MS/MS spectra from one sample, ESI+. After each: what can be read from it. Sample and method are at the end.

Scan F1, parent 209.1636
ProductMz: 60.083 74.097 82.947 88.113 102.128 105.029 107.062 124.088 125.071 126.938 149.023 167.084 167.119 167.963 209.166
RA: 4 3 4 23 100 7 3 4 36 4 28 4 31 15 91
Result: By mass alone: 102.128 C6H16N+. Eluted at 15.5 min.

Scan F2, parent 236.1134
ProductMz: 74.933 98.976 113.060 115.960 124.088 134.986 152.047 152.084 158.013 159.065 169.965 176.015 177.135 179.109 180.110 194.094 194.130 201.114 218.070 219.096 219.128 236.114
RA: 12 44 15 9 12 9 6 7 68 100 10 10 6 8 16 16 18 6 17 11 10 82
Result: [M+NH4]+ of C9H14O6; probably triacetin, CC(=O)OCC(COC(C)=O)OC(C)=O or a near isomer. Eluted at 17.4 min.

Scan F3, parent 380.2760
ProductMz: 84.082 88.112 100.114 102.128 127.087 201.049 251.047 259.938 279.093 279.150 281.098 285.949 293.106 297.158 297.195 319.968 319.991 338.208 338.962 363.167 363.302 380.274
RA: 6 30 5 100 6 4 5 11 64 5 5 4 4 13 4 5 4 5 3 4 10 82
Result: By mass alone: 127.087 C6H11N2O+, 102.128 C6H16N+, 88.112 C5H14N+. Eluted at 17.5 min.

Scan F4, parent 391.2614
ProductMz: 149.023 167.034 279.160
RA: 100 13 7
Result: Tentative formulas, best first: C22H35N2O4+ 0.16. Eluted at 17.6 min.

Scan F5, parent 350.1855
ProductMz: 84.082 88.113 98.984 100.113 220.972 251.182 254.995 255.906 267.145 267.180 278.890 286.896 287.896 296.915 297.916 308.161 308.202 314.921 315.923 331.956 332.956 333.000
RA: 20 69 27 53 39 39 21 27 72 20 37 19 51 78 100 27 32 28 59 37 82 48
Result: By mass alone: 100.113 C6H14N+, 84.082 C5H10N+. Possible markers: 84.082 (lysine or pipecolate immonium). Eluted at 17.6 min.

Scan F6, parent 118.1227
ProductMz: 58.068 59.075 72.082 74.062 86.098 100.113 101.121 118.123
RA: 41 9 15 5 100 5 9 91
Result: Ion formula probably C6H16NO+. This spectrum alone may not be enough to confirm it. Eluted at 17.8 min.

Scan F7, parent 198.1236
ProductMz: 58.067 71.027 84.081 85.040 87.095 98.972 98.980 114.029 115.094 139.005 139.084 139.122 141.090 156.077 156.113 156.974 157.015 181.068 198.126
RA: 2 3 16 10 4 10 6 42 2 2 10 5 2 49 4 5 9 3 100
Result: Mass differences fit C3H6 to 156.077. By mass alone: 85.040 C3H5N2O+, 84.081 C5H10N+. Possible markers: 84.081 (lysine or pipecolate immonium). Tentative formulas, best first: C9H16N3O2+ 0.24. Eluted at 18.1 min.

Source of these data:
Run type: pooled QC
Method: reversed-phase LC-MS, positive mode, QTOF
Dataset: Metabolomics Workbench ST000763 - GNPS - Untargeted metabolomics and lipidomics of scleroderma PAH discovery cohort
